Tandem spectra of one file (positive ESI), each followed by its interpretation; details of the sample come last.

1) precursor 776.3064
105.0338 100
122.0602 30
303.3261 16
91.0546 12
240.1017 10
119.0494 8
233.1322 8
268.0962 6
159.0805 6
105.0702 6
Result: Best ion formula, uncertain: C45H46NO11+. Retention 9.4 min.
Fragment ions: 268.0962: C16H14NO3+ | 240.1017: C15H14NO2+ | 233.1322: C18H17+ | 159.0805: C11H11O+ | 122.0602: C7H8NO+ | 119.0494: C8H7O+ | 105.0702: C8H9+ | 105.0338: C7H5O+ | 91.0546: C7H7+

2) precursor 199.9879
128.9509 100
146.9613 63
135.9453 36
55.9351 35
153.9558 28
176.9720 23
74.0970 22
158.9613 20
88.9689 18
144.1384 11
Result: Reads as inorganic or metal-containing ion. Retention 9.5 min.

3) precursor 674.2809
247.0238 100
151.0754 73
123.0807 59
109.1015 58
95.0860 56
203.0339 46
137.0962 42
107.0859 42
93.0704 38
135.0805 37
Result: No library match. Tentative formulas, best first: C34H44NO13+ (score 0.50, explains 96%). By mass alone: 137.0962 C9H13O+, 135.0805 C9H11O+, 123.0807 C8H11O+, 109.1015 C8H13+, 107.0859 C8H11+, 95.0860 C7H11+, 93.0704 C7H9+. Retention 9.5 min.

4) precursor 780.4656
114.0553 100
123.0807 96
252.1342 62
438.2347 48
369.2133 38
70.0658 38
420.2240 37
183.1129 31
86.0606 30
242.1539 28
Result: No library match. Formula: undetermined. By mass alone: 123.0807 C8H11O+, 114.0553 C5H8NO2+, 86.0606 C4H8NO+. Retention 9.5 min.

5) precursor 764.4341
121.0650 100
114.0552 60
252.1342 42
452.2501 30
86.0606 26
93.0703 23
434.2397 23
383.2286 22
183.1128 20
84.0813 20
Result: Best ion formula, uncertain: C40H58N7O8+. Retention 9.5 min.
Fragment ions: 452.2501: C21H34N5O6+ | 434.2397: C21H32N5O5+ | 383.2286: C18H31N4O5+ | 252.1342: C12H18N3O3+ | 183.1128: C9H15N2O2+ | 121.0650: C8H9O+ | 114.0552: C5H8NO2+ | 93.0703: C7H9+ | 86.0606: C4H8NO+ | 84.0813: C5H10N+

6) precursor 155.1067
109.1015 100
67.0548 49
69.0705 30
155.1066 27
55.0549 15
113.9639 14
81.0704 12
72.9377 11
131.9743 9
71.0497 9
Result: C9H15O2+; most likely C9H14O2 as [M+H]+. No structure assigned. Retention 9.6 min.
Fragment ions: 155.1066: C9H15O2+ (precursor) | 109.1015: C8H13+ | 81.0704: C6H9+ | 71.0497: C4H7O+ | 69.0705: C5H9+ | 67.0548: C5H7+ | 55.0549: C4H7+

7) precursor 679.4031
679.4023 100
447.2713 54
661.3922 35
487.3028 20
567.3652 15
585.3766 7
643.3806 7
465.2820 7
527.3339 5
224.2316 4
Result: Tentatively Monensin B, COC(C(C)C(=O)O)C(C)C1OC2(CCC(C)(C3CCC(C)(C4OC(C5OC(O)(CO)C(C)CC5C)CC4C)O3)O2)CC(O)C1C or a related isomer (C35H60O11, [M+Na]+). Likely class: Fatty Acyls. Retention 9.6 min.
Fragment ions: 679.4023: C35H60NaO11+ (precursor) | 661.3922: C35H58NaO10+ | 585.3766: C33H54NaO7+ | 527.3339: C30H48NaO6+ | 487.3028: C27H44NaO6+ | 465.2820: C24H42NaO7+ | 447.2713: C24H40NaO6+
Ranked candidates for C35H60O11 [M+Na]+: Monensin B, COC(C(C)C(=O)O)C(C)C1OC2(CCC(C)(C3CCC(C)(C4OC(C5OC(O)(CO)C(C)CC5C)CC4C)O3)O2)CC(O)C1C: 0.25 | none of these: 0.75

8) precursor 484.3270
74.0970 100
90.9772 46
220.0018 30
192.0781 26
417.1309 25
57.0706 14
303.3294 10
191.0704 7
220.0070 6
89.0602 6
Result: Best ion formula, uncertain: C26H46NO7+. Retention 9.6 min.
Fragment ions: 192.0781: C11H12O3+• | 191.0704: C11H11O3+ | 74.0970: C4H12N+ | 57.0706: C4H9+

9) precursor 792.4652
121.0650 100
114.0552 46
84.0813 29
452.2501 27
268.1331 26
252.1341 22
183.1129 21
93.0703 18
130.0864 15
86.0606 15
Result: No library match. Formula: undetermined. By mass alone: 130.0864 C6H12NO2+, 121.0650 C8H9O+, 114.0552 C5H8NO2+, 93.0703 C7H9+, 86.0606 C4H8NO+, 84.0813 C5H10N+. Retention 9.7 min.

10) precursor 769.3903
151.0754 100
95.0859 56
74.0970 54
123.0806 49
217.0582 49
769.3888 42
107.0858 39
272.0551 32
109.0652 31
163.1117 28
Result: Tentatively CCCNCc1c2c(O)c3c(O)c(C)c4c(c3c1O)C(=O)C(C)(OC=CC(OC)C(C)C(OC(C)=O)C(C)C(O)C(C)C(O)C(C)C=CC=C(C)C(=O)N2)O4 or a related isomer (C41H56N2O12, [M+H]+). Retention 9.7 min.
Fragment ions: 769.3888: C41H57N2O12+ (precursor) | 272.0551: C14H10NO5+ | 217.0582: C8H11NO6+• | 163.1117: C11H15O+ | 151.0754: C9H11O2+ | 123.0806: C8H11O+ | 109.0652: C7H9O+ | 107.0858: C8H11+ | 95.0859: C7H11+ | 74.0970: C4H12N+
Ranked candidates for C41H56N2O12 [M+H]+: CCN(CC)C(=O)COc1cc2c(O)c3c(O)c(C)c4c(c13)C(=O)C(C)(OC=CC(OC)C(C)C(O)C(C)C(O)C(C)C(O)C(C)C=CC=C(C)C(=O)N2)O4: 0.29 | CCCNCc1c2c(O)c3c(O)c(C)c4c(c3c1O)C(=O)C(C)(OC=CC(OC)C(C)C(OC(C)=O)C(C)C(O)C(C)C(O)C(C)C=CC=C(C)C(=O)N2)O4: 0.07 | none of these: 0.64

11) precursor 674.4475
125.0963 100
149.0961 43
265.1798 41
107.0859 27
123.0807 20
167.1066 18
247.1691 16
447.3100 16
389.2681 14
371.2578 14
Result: Tentatively Monensin B, COC(C(C)C(=O)O)C(C)C1OC2(CCC(C)(C3CCC(C)(C4OC(C5OC(O)(CO)C(C)CC5C)CC4C)O3)O2)CC(O)C1C or a related isomer (C35H60O11, [M+NH4]+). Likely class: Fatty Acyls. Retention 9.7 min.
Fragment ions: 265.1798: C16H25O3+ | 247.1691: C16H23O2+ | 167.1066: C10H15O2+ | 149.0961: C10H13O+ | 125.0963: C8H13O+ | 123.0807: C8H11O+ | 107.0859: C8H11+
Ranked candidates for C35H60O11 [M+NH4]+: Monensin B, COC(C(C)C(=O)O)C(C)C1OC2(CCC(C)(C3CCC(C)(C4OC(C5OC(O)(CO)C(C)CC5C)CC4C)O3)O2)CC(O)C1C: 0.24 | CCC1(C2OC(C3OC(O)(CO)C(C)CC3C)CC2C)CCC(C2(C)CCC3(CC(O)C(C)C(C(C)C(O)C(C)C(=O)O)O3)O2)O1: 0.05 | none of these: 0.71

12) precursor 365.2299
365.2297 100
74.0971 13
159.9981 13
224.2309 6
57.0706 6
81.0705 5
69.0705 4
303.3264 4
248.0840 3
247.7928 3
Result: Best ion formula, uncertain: C19H34NaO5+. This ion alone may not settle the call. Retention 9.7 min.

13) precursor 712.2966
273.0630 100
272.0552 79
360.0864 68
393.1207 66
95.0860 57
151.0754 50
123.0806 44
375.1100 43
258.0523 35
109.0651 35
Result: Tentatively Rifamycin R, COC1C=COC2(C)Oc3c(C)c(O)c4c(c3C2=O)C(=O)C=C(NC(=O)C(CO)=CC=CC(C)C(O)C(C)C(O)C(C)C(OC(C)=O)C1C)C4=O or a related isomer (C37H45NO13, [M+H]+). Retention 9.7 min.
Fragment ions: 393.1207: C22H19NO6+• | 375.1100: C22H17NO5+• | 360.0864: C21H14NO5+ | 273.0630: C14H11NO5+• | 272.0552: C14H10NO5+ | 258.0523: C14H10O5+• | 151.0754: C9H11O2+ | 123.0806: C8H11O+ | 109.0651: C7H9O+ | 95.0860: C7H11+

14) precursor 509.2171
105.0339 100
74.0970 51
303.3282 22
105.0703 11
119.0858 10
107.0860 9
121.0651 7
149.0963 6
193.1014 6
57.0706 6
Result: The ion is C29H33O8+. A better scan would help confirm this. Retention 9.8 min.
Fragment ions: 193.1014: C15H13+ | 149.0963: C10H13O+ | 121.0651: C8H9O+ | 119.0858: C9H11+ | 107.0860: C8H11+ | 105.0703: C8H9+ | 105.0339: C7H5O+ | 57.0706: C4H9+

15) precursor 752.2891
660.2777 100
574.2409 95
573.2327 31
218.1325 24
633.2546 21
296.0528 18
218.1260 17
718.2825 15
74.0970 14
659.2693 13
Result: C37H47NNaO14+; most likely C37H47NO14 as [M+Na]+. No structure assigned. Retention 9.8 min.
Fragment ions: 660.2777: C35H43NNaO10+ | 633.2546: C32H41O13+ | 574.2409: C31H37NNaO8+ | 296.0528: C14H11NNaO5+ | 74.0970: C4H12N+

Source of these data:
Instrument: Q Exactive HF
Study design: A commercial natural products pool at 5 ug/mL was analysed by LC-MS/MS with data-dependent acquisition. Individual DDA parameters (AGC target, collision energy, Top N, exclusion, isolation window, resolution, microscans) were varied to find the best settings.
Preparation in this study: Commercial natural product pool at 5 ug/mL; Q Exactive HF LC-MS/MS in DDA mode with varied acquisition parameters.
This injection: dose: 5 ug/mL; method: DDA, MS2 resolution 60K; material: commercial natural products pool
Dataset: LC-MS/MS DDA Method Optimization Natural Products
Tags: Natural compounds, Parameters, DDA
Accession: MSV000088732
